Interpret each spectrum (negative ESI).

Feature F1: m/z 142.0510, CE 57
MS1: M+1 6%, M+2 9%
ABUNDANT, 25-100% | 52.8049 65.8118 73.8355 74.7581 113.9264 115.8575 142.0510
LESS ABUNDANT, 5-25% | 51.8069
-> Best ion formula, uncertain: C6H8NO3-. Another ion of the same compound would help confirm this. Some main peaks are unassigned, so the spectrum may be mixed. Retention time: 7.9 min.

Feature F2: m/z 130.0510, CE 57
ABUNDANT, 25-100% | 86.0611 [C4H8NO- loss of CO2] 88.0406 [C3H6NO2- loss of C2H2O] 99.9259 112.0398 [C5H6NO2- loss of H2O]
-> Best ion formula, uncertain: C5H8NO3-. The spectrum may be mixed. Retention time: 6.9 min.
Ranked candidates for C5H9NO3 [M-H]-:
- 37% 5-aminolevulinic acid, NCC(=O)CCC(=O)O
- 63% other

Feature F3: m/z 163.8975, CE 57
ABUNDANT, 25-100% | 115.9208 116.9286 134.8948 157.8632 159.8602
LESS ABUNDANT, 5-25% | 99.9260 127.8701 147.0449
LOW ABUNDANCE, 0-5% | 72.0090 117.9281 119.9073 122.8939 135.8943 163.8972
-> Likely inorganic or metal-containing ion. Retention time: 6.7 min.

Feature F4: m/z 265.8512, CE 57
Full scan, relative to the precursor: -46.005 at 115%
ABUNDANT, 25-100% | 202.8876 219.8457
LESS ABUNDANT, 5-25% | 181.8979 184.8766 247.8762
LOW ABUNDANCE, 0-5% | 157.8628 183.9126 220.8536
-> Likely inorganic or metal-containing ion. Retention time: 6.8 min.

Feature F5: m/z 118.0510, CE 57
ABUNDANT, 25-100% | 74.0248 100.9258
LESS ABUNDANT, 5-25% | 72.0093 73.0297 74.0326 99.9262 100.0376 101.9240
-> Formula: undetermined. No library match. The spectrum may be mixed. Retention time: 7.0 min.

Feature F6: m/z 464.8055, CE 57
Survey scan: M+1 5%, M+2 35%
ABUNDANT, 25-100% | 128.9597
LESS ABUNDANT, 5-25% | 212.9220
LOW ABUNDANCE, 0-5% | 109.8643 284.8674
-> Likely inorganic or metal-containing ion. Retention time: 6.9 min.

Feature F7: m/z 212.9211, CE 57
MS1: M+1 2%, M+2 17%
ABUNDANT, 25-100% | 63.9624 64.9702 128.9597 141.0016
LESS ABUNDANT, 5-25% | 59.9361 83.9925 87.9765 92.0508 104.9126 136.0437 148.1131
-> Formula: undetermined. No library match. Retention time: 6.8 min.

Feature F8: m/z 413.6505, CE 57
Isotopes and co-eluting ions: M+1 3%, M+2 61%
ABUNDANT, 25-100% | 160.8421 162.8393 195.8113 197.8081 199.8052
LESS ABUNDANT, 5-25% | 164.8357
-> Likely inorganic or metal-containing ion. Retention time: 6.7 min.

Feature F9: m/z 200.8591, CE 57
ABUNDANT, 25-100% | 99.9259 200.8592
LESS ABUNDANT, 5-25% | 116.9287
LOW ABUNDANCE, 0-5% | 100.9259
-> Likely inorganic or metal-containing ion. This scan alone may not settle the call. Retention time: 7.3 min.

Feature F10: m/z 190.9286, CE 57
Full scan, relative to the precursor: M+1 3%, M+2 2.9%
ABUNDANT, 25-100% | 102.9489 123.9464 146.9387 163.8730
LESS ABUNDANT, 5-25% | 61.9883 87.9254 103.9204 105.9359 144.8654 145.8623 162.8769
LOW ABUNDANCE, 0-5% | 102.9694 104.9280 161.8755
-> Likely inorganic or metal-containing ion. Retention time: 6.4 min.

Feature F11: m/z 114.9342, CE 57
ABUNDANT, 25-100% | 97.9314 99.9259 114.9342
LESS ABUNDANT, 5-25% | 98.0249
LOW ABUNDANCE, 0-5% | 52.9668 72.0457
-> Formula: undetermined. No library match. Retention time: 7.4 min.

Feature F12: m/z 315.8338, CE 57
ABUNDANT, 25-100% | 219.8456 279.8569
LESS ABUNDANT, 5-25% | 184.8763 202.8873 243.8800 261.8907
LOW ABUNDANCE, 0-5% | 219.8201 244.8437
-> Likely inorganic or metal-containing ion. Retention time: 6.8 min.

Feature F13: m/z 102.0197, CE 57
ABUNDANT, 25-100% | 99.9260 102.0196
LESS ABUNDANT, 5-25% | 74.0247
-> Likely formula C3H5NO3 ([M-H]-, ion C3H4NO3-). The spectrum may be mixed. Retention time: 7.4 min.

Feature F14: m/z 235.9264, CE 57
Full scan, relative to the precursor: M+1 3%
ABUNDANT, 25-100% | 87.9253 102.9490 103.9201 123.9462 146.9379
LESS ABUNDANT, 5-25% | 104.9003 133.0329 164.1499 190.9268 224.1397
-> Likely inorganic or metal-containing ion. Retention time: 7.9 min.

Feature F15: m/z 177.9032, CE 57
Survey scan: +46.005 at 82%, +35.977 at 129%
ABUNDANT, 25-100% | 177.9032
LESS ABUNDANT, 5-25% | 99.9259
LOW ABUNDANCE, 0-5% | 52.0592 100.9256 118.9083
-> Likely inorganic or metal-containing ion. Retention time: 7.4 min.

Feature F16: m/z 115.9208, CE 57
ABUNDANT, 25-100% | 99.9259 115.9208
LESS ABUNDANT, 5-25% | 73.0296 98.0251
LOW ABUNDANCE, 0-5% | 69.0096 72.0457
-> Formula: undetermined. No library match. Retention time: 7.4 min.

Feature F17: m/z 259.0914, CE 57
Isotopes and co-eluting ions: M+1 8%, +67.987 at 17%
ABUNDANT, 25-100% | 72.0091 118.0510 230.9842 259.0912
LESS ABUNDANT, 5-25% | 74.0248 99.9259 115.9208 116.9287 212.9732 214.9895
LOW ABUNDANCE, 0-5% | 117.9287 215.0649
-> Formula: undetermined. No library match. Retention time: 8.2 min.

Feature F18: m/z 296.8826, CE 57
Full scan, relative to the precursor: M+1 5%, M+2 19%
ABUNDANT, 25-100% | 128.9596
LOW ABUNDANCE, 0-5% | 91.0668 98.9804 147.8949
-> Likely inorganic or metal-containing ion. Retention time: 6.9 min.

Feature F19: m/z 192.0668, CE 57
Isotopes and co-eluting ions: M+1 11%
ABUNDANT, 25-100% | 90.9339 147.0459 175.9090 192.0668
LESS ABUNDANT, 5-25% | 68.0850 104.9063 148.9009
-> Likely formula C10H11NO3 ([M-H]-, ion C10H10NO3-). Some main peaks are unassigned, so the spectrum may be mixed. Retention time: 7.6 min.

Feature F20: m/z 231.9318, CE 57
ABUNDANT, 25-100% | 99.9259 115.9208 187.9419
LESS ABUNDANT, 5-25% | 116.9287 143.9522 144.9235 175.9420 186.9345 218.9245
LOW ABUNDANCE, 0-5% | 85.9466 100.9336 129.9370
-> Likely inorganic or metal-containing ion. Retention time: 8.2 min.

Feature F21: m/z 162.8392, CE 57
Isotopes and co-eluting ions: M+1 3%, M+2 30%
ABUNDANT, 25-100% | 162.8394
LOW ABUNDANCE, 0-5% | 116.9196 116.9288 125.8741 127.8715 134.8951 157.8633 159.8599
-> Likely inorganic or metal-containing ion. Retention time: 6.7 min.

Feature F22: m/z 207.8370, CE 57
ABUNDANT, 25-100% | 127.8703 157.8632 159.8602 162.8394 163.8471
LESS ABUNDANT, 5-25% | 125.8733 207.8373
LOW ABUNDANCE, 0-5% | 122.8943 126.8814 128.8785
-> Likely inorganic or metal-containing ion. Retention time: 6.7 min.

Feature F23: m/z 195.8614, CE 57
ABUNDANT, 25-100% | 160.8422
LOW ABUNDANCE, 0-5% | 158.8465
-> Likely inorganic or metal-containing ion. This scan alone may not settle the call. The spectrum may be mixed. Retention time: 6.6 min.

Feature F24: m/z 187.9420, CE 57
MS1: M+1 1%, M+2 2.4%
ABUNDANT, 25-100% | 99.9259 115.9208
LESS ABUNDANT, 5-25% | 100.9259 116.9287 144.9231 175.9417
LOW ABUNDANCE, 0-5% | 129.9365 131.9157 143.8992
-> Likely inorganic or metal-containing ion. Retention time: 8.2 min.

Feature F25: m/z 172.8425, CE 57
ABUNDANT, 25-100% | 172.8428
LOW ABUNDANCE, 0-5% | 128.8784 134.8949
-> Likely inorganic or metal-containing ion. This scan alone may not settle the call. Retention time: 6.6 min.

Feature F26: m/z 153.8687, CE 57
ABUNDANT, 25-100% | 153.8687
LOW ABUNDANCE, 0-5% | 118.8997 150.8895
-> Likely inorganic or metal-containing ion. This scan alone may not settle the call. Retention time: 6.6 min.

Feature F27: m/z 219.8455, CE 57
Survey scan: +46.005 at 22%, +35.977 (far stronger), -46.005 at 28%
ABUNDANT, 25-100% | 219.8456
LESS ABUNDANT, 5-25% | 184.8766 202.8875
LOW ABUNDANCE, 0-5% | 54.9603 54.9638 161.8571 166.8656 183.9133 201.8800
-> Likely inorganic or metal-containing ion. Retention time: 6.6 min.

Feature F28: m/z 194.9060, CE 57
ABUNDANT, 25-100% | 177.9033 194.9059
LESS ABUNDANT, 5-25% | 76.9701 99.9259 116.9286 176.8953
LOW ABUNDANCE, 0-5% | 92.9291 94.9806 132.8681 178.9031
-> Likely inorganic or metal-containing ion. Retention time: 7.5 min.

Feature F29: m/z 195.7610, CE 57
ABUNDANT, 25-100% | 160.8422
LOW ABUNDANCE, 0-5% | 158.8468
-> Likely inorganic or metal-containing ion. The spectrum may be mixed. Retention time: 6.7 min.

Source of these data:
Study organism: Eggerthella lenta
Mass spectrometer: Thermo Q Exactive HF hybrid Orbitrap
This injection: sample: HR_c_TP4i_3; material: Bacterial culture supernatant; arg group: HR; strain: c; chromatography: HILIC; ACQUITY UPLC BEH Amide (150 x 2.1mm,1.7um); time point: TP4
Dataset: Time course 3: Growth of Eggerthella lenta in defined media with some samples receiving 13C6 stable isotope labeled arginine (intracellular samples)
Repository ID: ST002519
